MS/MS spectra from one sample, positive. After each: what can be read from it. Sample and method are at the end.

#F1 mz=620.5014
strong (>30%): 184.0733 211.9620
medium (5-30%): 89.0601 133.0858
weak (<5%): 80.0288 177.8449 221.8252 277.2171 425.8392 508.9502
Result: Low-mass fragments fit 133.0858 C6H13O3+, 89.0601 C4H9O2+. No formula scored well. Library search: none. Retention time: 144 s.

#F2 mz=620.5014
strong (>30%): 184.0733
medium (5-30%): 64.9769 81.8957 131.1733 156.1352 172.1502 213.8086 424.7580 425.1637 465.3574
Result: Likely the lipid CerP 34:0;O2 (C34H70NO6P, [M+H]+). A better scan would help confirm this. Retention time: 249 s.

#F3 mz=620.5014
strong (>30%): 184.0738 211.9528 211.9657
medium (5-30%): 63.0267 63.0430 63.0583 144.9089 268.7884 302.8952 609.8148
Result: Ion formula probably C34H71NO6P+. Some main peaks are unassigned, so the spectrum may be mixed. Retention time: 168 s.

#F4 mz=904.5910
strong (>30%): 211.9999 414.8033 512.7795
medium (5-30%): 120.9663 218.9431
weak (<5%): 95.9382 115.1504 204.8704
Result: Ion formula probably C47H87NO13P+. Some main peaks are unassigned, so the spectrum may be mixed. Retention time: 41 s.

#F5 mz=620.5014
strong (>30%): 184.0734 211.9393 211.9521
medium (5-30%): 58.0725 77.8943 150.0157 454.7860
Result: Likely the lipid CerP 34:0;O2 (C34H70NO6P, [M+H]+). Some main peaks are unassigned, so the spectrum may be mixed. Retention time: 264 s.

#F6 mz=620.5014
strong (>30%): 184.0733
medium (5-30%): 57.0706 [C4H9+] 65.0393 [C5H5+] 89.0601 133.0859 147.0806 [C10H11O+] 183.0060 [C4H8O6P+] 199.8439 244.8645 277.2171 [C18H29O2+]
Result: Tentatively the lipid CerP 34:0;O2 (C34H70NO6P, [M+H]+). Retention time: 147 s.

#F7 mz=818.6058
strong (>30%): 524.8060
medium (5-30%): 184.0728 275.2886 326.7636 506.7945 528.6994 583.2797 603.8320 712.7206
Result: Ion formula probably C48H85NO7P+. A better scan would help confirm this. Some main peaks are unassigned, so the spectrum may be mixed. Retention time: 304 s.

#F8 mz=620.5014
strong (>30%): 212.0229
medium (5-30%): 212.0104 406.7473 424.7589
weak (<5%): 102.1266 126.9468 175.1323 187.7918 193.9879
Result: Ranked ion formulas (unconfirmed): C34H71NO6P+ (score 0.37, explains 43%). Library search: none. Retention time: 24 s.

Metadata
Sample origin: Saccharomyces cerevisiae
Instrument: Q Exactive
Study design: Targeted lipidomics validation of LipidCreator transition lists in a yeast lipid matrix. Target lipids were spiked into Saccharomyces cerevisiae extract alongside decoy lipids to assess true and false identifications. No experimental group comparison is designed.
This injection: method: LC-MS PRM, Q Exactive HF, C18 reverse phase; material: yeast lipid extract spiked with target lipid standards
Dataset: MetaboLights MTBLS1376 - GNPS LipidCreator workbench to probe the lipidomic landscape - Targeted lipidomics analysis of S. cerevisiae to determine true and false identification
Tags: GNPS Metabolomics MetaboLights
MassIVE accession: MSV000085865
